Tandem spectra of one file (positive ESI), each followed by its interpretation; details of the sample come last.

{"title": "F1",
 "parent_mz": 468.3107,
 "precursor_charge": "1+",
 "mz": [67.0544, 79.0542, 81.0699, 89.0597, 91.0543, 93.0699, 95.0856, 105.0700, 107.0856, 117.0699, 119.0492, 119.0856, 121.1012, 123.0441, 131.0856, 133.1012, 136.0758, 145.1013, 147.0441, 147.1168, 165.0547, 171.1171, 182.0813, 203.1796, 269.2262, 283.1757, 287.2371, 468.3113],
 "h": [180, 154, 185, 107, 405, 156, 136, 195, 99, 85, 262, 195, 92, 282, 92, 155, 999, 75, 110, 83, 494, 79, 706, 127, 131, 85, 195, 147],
 "label": ["C5H7+", "C6H7+", "C6H9+", "", "C7H7+", "C7H9+", "C7H11+", "C8H9+", "C8H11+", "C9H9+", "C8H7O+", "C9H11+", "C9H13+", "C7H7O2+", "C10H11+", "C10H13+", "C8H10NO+", "C11H13+", "C9H7O2+", "C11H15+", "C9H9O3+", "C13H15+", "C9H12NO3+", "C15H23+", "C20H29+ (C9H13NO4 lost)", "", "C20H31O+ (C9H11NO3 lost)", "C29H42NO4+ precursor"]}
Result: Tentatively the lipid FA 20:4 amide of tyrosine (C29H41NO4, [M+H]+). Confidence 0.65. Elutes at 3.1 min.

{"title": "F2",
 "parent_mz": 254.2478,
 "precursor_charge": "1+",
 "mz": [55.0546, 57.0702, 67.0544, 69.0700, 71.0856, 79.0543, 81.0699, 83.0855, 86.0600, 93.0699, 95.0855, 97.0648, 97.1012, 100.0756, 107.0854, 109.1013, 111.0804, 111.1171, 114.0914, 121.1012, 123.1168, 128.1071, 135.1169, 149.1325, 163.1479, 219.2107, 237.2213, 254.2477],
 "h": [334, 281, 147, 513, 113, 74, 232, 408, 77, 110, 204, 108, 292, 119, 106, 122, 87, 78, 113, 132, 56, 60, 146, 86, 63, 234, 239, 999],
 "label": ["C4H7+ (C12H25NO lost)", "C4H9+ (C12H23NO lost)", "C5H7+ (C11H25NO lost)", "C5H9+ (C11H23NO lost)", "C5H11+ (C11H21NO lost)", "C6H7+ (C10H25NO lost)", "C6H9+ (C10H23NO lost)", "C6H11+ (C10H21NO lost)", "C4H8NO+ (C12H24 lost)", "C7H9+ (C9H23NO lost)", "C7H11+ (C9H21NO lost)", "C6H9O+ (C10H23N lost)", "C7H13+ (C9H19NO lost)", "C5H10NO+ (C11H22 lost)", "C8H11+ (C8H21NO lost)", "C8H13+ (C8H19NO lost)", "C7H11O+ (C9H21N lost)", "C8H15+ (C8H17NO lost)", "C6H12NO+ (C10H20 lost)", "C9H13+ (C7H19NO lost)", "C9H15+ (C7H17NO lost)", "C7H14NO+ (C9H18 lost)", "C10H15+ (C6H17NO lost)", "", "", "C16H27+ (H2O + NH3 lost)", "C16H29O+ (NH3 lost)", "C16H32NO+ precursor"]}
Result: Tentatively the lipid FA 16:1 amide (C16H31NO, [M+H]+). Confidence 0.65. Elutes at 3.1 min.

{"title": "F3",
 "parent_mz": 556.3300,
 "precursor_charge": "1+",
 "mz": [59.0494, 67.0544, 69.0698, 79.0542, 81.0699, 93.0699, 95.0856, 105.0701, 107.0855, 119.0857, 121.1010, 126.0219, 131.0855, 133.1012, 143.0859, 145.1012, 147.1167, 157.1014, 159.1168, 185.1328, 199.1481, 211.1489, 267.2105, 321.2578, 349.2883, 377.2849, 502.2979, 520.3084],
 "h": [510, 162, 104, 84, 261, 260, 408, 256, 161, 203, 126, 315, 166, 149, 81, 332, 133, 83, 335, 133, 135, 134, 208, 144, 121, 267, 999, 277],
 "label": ["C3H7O+", "C5H7+", "C5H9+", "C6H7+", "C6H9+", "C7H9+", "C7H11+", "C8H9+", "C8H11+", "C9H11+", "C9H13+", "C2H8NO3S+", "C10H11+", "C10H13+", "C11H11+", "C11H13+", "C11H15+", "C12H13+", "C12H15+", "C14H17+", "C15H19+", "C16H19+", "C20H27+", "", "C26H37+", "C27H37O+ (C2H13NO6S lost)", "C29H44NO4S+ (3 H2O lost)", "C29H46NO5S+ (2 H2O lost)"]}
Result: C29H50NO7S+; most likely C29H49NO7S as [M+H]+. No structure assigned. Confidence 0.83. Elutes at 3.4 min.

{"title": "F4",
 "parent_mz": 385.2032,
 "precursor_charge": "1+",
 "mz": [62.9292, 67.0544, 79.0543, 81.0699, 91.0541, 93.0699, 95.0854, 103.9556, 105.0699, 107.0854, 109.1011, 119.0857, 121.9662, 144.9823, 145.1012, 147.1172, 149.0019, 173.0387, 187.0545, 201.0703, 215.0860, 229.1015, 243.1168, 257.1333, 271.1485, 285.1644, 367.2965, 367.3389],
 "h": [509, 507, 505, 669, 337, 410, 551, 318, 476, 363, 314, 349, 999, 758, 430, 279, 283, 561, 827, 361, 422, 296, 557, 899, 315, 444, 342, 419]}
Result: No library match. Formula: undetermined. Small ions: 147.1172 C11H15+, 145.1012 C11H13+, 119.0857 C9H11+, 109.1011 C8H13+, 107.0854 C8H11+, 105.0699 C8H9+, 95.0854 C7H11+, 93.0699 C7H9+, 91.0541 C7H7+, 81.0699 C6H9+, 79.0543 C6H7+, 67.0544 C5H7+. Elutes at 3.4 min.

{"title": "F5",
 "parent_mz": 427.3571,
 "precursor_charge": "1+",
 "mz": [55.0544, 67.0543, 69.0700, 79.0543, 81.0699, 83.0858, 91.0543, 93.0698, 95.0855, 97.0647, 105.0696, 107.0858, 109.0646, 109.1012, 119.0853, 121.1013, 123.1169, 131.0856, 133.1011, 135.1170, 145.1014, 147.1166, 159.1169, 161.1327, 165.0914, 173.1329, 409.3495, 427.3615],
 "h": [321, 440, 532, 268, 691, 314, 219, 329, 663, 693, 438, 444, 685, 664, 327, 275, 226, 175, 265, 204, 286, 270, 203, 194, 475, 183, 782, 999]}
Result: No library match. Formula: undetermined. Small ions: 173.1329 C13H17+, 165.0914 C10H13O2+, 161.1327 C12H17+, 159.1169 C12H15+, 147.1166 C11H15+, 145.1014 C11H13+, 135.1170 C10H15+, 133.1011 C10H13+, 131.0856 C10H11+, 123.1169 C9H15+, 121.1013 C9H13+, 119.0853 C9H11+, 109.1012 C8H13+, 109.0646 C7H9O+, 107.0858 C8H11+, 105.0696 C8H9+, 97.0647 C6H9O+, 95.0855 C7H11+, 93.0698 C7H9+, 91.0543 C7H7+, 83.0858 C6H11+, 81.0699 C6H9+, 79.0543 C6H7+, 69.0700 C5H9+, 67.0543 C5H7+, 55.0544 C4H7+. Elutes at 3.5 min.

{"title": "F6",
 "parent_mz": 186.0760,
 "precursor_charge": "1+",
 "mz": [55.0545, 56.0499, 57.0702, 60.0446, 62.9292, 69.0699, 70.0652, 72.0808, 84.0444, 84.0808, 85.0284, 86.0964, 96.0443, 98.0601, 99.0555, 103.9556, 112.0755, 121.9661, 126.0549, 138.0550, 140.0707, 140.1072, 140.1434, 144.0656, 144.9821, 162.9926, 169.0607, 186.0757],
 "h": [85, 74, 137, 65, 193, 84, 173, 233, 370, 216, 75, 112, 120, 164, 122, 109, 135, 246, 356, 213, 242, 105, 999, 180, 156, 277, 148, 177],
 "label": ["C4H7+ (C4H5NO4 lost)", "C3H6N+ (C5H6O4 lost)", "C4H9+ (C4H3NO4 lost)", "C2H6NO+ (C6H6O3 lost)", "", "C5H9+ (C3H3NO4 lost)", "C4H8N+ (C4H4O4 lost)", "C4H10N+ (C4H2O4 lost)", "C4H6NO+ (C4H6O3 lost)", "C5H10N+ (C3H2O4 lost)", "C4H5O2+ (C4H7NO2 lost)", "C5H12N+ (C3O4 lost)", "C5H6NO+ (C3H6O3 lost)", "C5H8NO+ (C3H4O3 lost)", "", "", "C6H10NO+ (C2H2O3 lost)", "", "C6H8NO2+ (C2H4O2 lost)", "C7H8NO2+ (CH4O2 lost)", "C7H10NO2+ (CH2O2 lost)", "", "", "C6H10NO3+ (C2H2O lost)", "", "", "", "C8H12NO4+ precursor"]}
Result: The ion is C8H12NO4+. Confidence 1.00. Elutes at 3.5 min.
Chance of each structure: CC(=O)NC1C2OCC(O2)C(O)C1O as [M+H-H2O]+, p=8% | N-Acetyl-D-Mannosamine, CC(=O)NC(C=O)C(O)C(O)C(O)CO as [M+H-2H2O]+, p=3% | not listed, p=89%

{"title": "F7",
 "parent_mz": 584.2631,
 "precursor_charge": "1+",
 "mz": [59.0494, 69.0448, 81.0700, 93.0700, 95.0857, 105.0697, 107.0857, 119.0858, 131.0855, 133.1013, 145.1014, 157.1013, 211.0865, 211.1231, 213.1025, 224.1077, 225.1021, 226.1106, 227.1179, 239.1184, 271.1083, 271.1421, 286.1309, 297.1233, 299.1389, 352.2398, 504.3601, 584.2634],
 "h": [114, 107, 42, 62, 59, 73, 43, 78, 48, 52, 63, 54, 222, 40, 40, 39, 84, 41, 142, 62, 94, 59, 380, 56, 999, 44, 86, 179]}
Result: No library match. Formula: undetermined. Small ions: 157.1013 C12H13+, 145.1014 C11H13+, 133.1013 C10H13+, 119.0858 C9H11+, 105.0697 C8H9+, 95.0857 C7H11+, 93.0700 C7H9+, 69.0448 C3H5N2+, 59.0494 C3H7O+. Elutes at 3.5 min.

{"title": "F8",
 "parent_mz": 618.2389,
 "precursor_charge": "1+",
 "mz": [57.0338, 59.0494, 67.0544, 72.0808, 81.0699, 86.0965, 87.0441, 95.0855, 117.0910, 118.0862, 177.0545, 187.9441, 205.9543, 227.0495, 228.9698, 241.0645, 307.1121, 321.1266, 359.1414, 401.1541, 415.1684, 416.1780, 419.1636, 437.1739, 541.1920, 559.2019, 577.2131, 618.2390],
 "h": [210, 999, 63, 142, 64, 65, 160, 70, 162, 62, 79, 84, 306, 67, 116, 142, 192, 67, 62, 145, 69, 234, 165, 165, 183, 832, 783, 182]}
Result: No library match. Formula candidates: C27H40NO15+ (score 0.79, explains 88%). If C27H40NO15+: fragment formulas: 577.2131 C25H37O15+, 559.2019 C25H35O14+, 541.1920 C25H33O13+, 321.1266 C24H17O+, 307.1121 C23H15O+, 177.0545 C10H9O3+, 117.0910 C6H13O2+, 95.0855 C7H11+, 87.0441 C4H7O2+, 81.0699 C6H9+, 67.0544 C5H7+, 59.0494 C3H7O+, 57.0338 C3H5O+. Elutes at 3.5 min.

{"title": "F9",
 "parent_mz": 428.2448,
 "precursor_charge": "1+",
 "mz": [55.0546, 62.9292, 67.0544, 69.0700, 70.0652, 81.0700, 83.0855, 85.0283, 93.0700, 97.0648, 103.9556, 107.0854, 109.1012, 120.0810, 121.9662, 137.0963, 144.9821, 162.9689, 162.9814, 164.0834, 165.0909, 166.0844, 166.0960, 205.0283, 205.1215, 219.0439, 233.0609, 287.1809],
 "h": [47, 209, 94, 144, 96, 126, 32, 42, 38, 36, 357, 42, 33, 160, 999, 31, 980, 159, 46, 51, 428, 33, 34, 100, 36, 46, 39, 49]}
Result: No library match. Formula: undetermined. Small ions: 165.0909 C10H13O2+, 120.0810 C8H10N+, 81.0700 C6H9+, 70.0652 C4H8N+, 69.0700 C5H9+, 67.0544 C5H7+. Elutes at 3.5 min.

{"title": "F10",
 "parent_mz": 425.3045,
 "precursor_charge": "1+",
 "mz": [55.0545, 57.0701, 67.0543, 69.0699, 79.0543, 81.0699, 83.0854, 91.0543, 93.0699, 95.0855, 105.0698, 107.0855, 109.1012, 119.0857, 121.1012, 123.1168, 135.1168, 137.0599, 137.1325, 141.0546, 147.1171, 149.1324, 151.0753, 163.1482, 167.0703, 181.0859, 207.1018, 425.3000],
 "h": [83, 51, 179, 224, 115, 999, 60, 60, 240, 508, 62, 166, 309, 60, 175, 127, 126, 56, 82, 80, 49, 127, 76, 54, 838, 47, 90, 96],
 "label": ["C4H7+", "C4H9+", "C5H7+", "C5H9+", "C6H7+", "C6H9+", "C6H11+", "C7H7+", "C7H9+", "C7H11+", "C8H9+", "C8H11+", "C8H13+", "C9H11+", "C9H13+", "C9H15+", "C10H15+", "C8H9O2+", "C10H17+", "C7H9O3+", "C11H15+", "C11H17+", "C9H11O2+", "C12H19+", "C9H11O3+", "C10H13O3+", "C12H15O3+", "C28H41O3+ precursor"]}
Result: [M+H]+ of C28H40O3; a weak lead is COC1=CC(=O)C(C)=C(CC=C(C)CCC=C(C)CCC=C(C)CCC=C(C)C)C1=O or something close to it. Confidence 0.51. Elutes at 3.6 min.
Chance of each structure for C28H40O3 [M+H]+: COC1=CC(=O)C(C)=C(CC=C(C)CCC=C(C)CCC=C(C)CCC=C(C)C)C1=O, p=45% | COC1=CC(=O)C(CC=C(C)CCC=C(C)CCC=C(C)CCC=C(C)C)=C(C)C1=O (in silico), p=3% | not listed, p=52%

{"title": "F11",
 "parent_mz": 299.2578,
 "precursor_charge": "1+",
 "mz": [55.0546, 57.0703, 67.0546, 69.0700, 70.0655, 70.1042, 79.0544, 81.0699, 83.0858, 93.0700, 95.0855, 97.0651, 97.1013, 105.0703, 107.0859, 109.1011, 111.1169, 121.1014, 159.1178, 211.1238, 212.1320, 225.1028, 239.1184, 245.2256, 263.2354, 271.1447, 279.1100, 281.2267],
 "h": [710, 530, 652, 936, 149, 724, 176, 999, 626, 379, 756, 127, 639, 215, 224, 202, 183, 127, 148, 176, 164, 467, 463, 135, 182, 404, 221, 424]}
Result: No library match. Formula: undetermined. Mass differences fit 3 H2O to 245.2256. Small ions: 111.1169 C8H15+, 109.1011 C8H13+, 97.1013 C7H13+, 97.0651 C6H9O+, 95.0855 C7H11+, 93.0700 C7H9+, 83.0858 C6H11+, 81.0699 C6H9+, 79.0544 C6H7+, 70.0655 C4H8N+, 69.0700 C5H9+, 67.0546 C5H7+, 57.0703 C4H9+, 55.0546 C4H7+. Elutes at 3.6 min.

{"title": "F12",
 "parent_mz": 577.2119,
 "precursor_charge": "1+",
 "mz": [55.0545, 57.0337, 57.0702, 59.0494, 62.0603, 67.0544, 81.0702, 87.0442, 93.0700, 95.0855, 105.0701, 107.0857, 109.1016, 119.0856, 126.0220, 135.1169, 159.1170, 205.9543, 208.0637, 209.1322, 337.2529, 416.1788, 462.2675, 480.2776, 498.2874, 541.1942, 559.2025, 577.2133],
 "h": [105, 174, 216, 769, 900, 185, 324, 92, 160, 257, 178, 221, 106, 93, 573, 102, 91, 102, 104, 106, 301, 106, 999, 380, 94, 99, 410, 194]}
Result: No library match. Formula: undetermined. Mass differences fit H2O to 559.2025. Small ions: 159.1170 C12H15+, 135.1169 C10H15+, 119.0856 C9H11+, 109.1016 C8H13+, 107.0857 C8H11+, 105.0701 C8H9+, 95.0855 C7H11+, 93.0700 C7H9+, 87.0442 C4H7O2+, 81.0702 C6H9+, 67.0544 C5H7+, 62.0603 C2H8NO+, 59.0494 C3H7O+, 57.0702 C4H9+, 57.0337 C3H5O+, 55.0545 C4H7+. Elutes at 3.6 min.

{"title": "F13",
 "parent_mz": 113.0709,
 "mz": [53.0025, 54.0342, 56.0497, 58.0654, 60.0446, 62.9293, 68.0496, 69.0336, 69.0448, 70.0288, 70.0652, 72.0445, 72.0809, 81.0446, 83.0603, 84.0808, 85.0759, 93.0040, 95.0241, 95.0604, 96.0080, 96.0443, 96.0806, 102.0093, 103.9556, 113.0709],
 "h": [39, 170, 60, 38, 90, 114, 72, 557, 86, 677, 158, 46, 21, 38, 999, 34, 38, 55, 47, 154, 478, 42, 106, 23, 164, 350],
 "label": ["", "C3H4N+ (C2H5NO lost)", "C3H6N+ (C2H3NO lost)", "", "C2H6NO+ (C3H3N lost)", "", "C4H6N+ (CH3NO lost)", "C4H5O+ (CH4N2 lost)", "C3H5N2+ (C2H4O lost)", "C3H4NO+ (C2H5N lost)", "C4H8N+ (HNCO lost)", "C3H6NO+ (C2H3N lost)", "", "", "C4H7N2+ (CH2O lost)", "", "", "", "", "C5H7N2+ (H2O lost)", "", "C5H6NO+ (NH3 lost)", "", "", "", "C5H9N2O+ precursor"]}
Result: C5H9N2O+; most likely C5H8N2O as [M+H]+. No structure assigned. Confidence 0.72. Elutes at 3.7 min.
Chance of each structure for C5H8N2O [M+H]+: 2H-pyrimidin-1-ylmethanol, OCN1C=CC=NC1, p=13% | not listed, p=87%

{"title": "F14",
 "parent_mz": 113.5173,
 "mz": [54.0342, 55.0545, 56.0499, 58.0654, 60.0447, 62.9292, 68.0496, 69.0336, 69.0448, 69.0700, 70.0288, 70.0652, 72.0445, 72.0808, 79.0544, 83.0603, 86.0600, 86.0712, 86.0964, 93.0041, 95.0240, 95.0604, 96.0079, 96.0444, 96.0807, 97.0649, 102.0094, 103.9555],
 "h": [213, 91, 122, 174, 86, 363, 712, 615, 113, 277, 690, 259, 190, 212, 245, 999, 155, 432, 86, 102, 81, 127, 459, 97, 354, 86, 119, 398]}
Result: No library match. Formula: undetermined. Elutes at 3.8 min.

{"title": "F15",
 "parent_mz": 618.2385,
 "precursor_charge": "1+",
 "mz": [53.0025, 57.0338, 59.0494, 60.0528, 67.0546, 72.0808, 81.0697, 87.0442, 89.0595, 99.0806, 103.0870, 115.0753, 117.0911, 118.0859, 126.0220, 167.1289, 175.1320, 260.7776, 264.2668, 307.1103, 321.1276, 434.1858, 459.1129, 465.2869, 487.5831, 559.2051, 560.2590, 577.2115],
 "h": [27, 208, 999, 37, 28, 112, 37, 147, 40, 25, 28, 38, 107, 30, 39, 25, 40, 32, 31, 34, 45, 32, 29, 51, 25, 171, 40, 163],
 "label": ["", "C3H5O+", "C3H7O+", "", "", "C4H10N+", "", "C4H7O2+", "", "", "", "", "C6H13O2+", "", "", "", "C9H19O3+", "", "", "", "C24H17O+", "", "", "", "", "", "", "C25H37O15+ (C2H3N lost)"]}
Result: Tentative composition C27H40NO15+. Confidence 0.52. Elutes at 3.9 min.

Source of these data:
Source: Mus musculus
Instrument: Q Exactive
Preparation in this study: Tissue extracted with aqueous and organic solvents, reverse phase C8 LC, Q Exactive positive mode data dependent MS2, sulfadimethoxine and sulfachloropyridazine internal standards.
Treatment: Trypanosoma cruzi infection
Time: 12 days post infection
Material: small intestine contents
Method: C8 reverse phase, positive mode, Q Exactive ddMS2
Title: Mice GIMap Small-Intestine Positive
